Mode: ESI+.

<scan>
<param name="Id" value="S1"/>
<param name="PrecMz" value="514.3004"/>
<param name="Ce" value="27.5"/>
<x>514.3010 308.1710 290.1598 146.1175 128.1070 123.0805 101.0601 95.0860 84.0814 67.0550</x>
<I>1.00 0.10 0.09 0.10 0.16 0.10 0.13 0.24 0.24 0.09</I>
<assignment>"C26H44NO9+ (precursor)" "C13H26NO7+" "C13H24NO6+" "C7H16NO2+" "C7H14NO+" "C8H11O+" "C5H9O2+" "C7H11+" "C5H10N+" "C5H7+"</assignment>
</scan>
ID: Ion formula probably C26H44NO9+.

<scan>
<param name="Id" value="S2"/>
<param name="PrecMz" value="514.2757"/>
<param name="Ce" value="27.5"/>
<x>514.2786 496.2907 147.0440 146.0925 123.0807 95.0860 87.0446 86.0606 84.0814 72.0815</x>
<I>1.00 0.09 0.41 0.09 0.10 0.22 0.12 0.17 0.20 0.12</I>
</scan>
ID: Fragments with one fitting formula: 146.0925 C5H12N3O2+, 123.0807 C8H11O+, 95.0860 C7H11+, 87.0446 C4H7O2+, 86.0606 C4H8NO+, 84.0814 C5H10N+. Commonly read as 84.0814 (lysine or pipecolate immonium), though other structures fit.

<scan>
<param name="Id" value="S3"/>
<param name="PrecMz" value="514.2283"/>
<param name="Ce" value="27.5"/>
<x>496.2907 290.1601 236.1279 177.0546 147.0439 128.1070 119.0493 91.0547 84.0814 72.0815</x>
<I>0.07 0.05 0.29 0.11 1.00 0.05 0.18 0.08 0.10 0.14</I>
<assignment>"" "C13H24NO6+" "C13H18NO3+" "C10H9O3+" "C9H7O2+" "" "C8H7O+" "C7H7+" "" ""</assignment>
</scan>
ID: Ion formula probably C24H36NO11+.

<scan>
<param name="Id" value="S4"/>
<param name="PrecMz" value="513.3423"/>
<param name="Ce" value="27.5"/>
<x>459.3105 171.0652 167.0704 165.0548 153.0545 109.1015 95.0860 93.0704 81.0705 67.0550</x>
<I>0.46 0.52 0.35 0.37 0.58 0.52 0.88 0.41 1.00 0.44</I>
<assignment>"C28H43O5+ (loss of 3 H2O)" "C8H11O4+" "C9H11O3+" "C9H9O3+" "C8H9O3+" "C8H13+" "C7H11+" "C7H9+" "C6H9+" "C5H7+"</assignment>
</scan>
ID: Ion formula probably C28H49O8+.

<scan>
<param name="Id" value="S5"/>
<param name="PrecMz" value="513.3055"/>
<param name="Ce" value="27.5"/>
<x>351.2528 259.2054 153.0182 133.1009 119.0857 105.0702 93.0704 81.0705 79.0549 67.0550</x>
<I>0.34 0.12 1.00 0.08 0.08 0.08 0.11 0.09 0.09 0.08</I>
<assignment>"C21H35O4+" "C18H27O+" "C7H5O4+" "C10H13+" "C9H11+" "C8H9+" "C7H9+" "C6H9+" "C6H7+" "C5H7+"</assignment>
</scan>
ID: Ion C27H45O9+, likely [M+H]+ of C27H44O9; structure open.

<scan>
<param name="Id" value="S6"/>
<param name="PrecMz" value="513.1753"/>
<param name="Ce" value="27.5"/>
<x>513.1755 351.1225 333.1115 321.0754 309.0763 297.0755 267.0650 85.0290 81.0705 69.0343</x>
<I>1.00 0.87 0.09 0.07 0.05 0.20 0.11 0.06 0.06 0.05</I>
<assignment>"C27H29O10+ (precursor)" "C21H19O5+" "C21H17O4+" "C19H13O5+" "C18H13O5+" "C17H13O5+" "C16H11O4+" "C4H5O2+" "C6H9+" "C4H5O+"</assignment>
</scan>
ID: Ion C27H29O10+, likely [M+H]+ of C27H28O10; structure open.

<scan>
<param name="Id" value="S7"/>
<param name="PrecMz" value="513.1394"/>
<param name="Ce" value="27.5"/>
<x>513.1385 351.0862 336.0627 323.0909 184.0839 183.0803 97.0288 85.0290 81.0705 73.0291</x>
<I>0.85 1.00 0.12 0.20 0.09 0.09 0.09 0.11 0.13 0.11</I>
<assignment>"C26H25O11+ (precursor)" "C20H15O6+" "C19H12O6+•" "C19H15O5+" "" "C13H11O+" "C5H5O2+" "C4H5O2+" "C6H9+" "C3H5O2+"</assignment>
</scan>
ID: Ion C26H25O11+, likely [M+H]+ of C26H24O11; structure open.

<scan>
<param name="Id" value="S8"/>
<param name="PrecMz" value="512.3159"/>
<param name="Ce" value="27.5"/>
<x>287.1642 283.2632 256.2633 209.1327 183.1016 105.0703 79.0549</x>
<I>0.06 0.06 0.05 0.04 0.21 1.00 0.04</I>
<assignment>"C18H23O3+" "" "" "" "C10H15O3+" "C8H9+" "C6H7+"</assignment>
</scan>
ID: Ion formula probably C34H42NO3+.

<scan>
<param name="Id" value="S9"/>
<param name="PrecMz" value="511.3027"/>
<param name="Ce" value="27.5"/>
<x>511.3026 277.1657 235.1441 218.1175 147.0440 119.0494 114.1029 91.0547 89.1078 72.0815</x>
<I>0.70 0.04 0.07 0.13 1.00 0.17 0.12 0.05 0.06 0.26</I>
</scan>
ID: Candidate ion formulas, none certain: C27H39N6O4+, score 0.33. Fragments with one fitting formula: 114.1029 C5H12N3+, 91.0547 C7H7+, 89.1078 C4H13N2+.

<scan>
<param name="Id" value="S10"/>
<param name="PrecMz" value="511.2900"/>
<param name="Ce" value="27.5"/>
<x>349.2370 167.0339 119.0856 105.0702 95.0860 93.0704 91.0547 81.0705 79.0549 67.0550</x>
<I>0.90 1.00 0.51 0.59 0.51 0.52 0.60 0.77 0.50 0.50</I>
<assignment>"C21H33O4+" "C8H7O4+" "C9H11+" "C8H9+" "C7H11+" "C7H9+" "C7H7+" "C6H9+" "C6H7+" "C5H7+"</assignment>
</scan>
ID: Ion formula probably C27H43O9+.

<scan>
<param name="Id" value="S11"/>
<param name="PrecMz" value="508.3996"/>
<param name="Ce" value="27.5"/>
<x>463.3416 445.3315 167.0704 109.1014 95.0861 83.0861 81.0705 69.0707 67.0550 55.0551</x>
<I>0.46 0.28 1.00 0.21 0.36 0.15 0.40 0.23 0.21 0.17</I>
<assignment>"C28H47O5+ (loss of C2H7N)" "C28H45O4+ (loss of C2H9NO)" "C9H11O3+" "C8H13+" "C7H11+" "C6H11+" "C6H9+" "C5H9+" "C5H7+" "C4H7+"</assignment>
</scan>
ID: Ion C30H54NO5+, likely [M+NH4]+ of C30H50O5; structure open.

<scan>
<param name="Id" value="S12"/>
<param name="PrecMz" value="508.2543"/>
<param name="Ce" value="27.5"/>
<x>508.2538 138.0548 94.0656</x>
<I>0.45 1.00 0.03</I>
<assignment>"C26H38NO9+ (precursor)" "C7H8NO2+" ""</assignment>
</scan>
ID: Ion formula probably C26H38NO9+.

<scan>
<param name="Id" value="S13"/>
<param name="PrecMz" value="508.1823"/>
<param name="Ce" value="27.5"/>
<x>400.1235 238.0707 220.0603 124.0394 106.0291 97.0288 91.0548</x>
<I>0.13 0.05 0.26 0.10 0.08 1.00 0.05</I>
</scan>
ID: Candidate ion formulas, none certain: C24H30NO11+, score 0.48; C25H34NO6S2+, score 0.15. Fragments with one fitting formula: 124.0394 C6H6NO2+, 97.0288 C5H5O2+, 91.0548 C7H7+.

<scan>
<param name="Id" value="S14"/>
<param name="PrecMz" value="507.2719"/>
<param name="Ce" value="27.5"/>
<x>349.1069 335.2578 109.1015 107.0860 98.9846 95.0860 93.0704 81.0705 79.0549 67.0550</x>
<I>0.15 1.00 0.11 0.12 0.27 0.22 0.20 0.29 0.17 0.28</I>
<assignment>"" "C21H35O3+" "C8H13+" "C8H11+" "H4O4P+" "C7H11+" "C7H9+" "C6H9+" "C6H7+" "C5H7+"</assignment>
</scan>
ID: Likely the lipid LPG 18:3 (C24H43O9P, [M+H]+).

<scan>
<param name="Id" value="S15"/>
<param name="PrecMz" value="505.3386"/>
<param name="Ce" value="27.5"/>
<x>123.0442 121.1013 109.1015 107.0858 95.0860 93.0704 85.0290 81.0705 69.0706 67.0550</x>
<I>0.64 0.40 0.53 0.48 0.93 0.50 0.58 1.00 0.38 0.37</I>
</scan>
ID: Candidate ion formulas, none certain: C27H45N4O5+, score 0.10. Fragments with one fitting formula: 123.0442 C7H7O2+, 121.1013 C9H13+, 109.1015 C8H13+, 107.0858 C8H11+, 95.0860 C7H11+, 93.0704 C7H9+, 85.0290 C4H5O2+, 81.0705 C6H9+.

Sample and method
Study organism: Ormosia hosiei
Acquired on: Q Exactive
Project: Reference metabolome of Ormosia hosiei, several tissues, redundant spectra removed
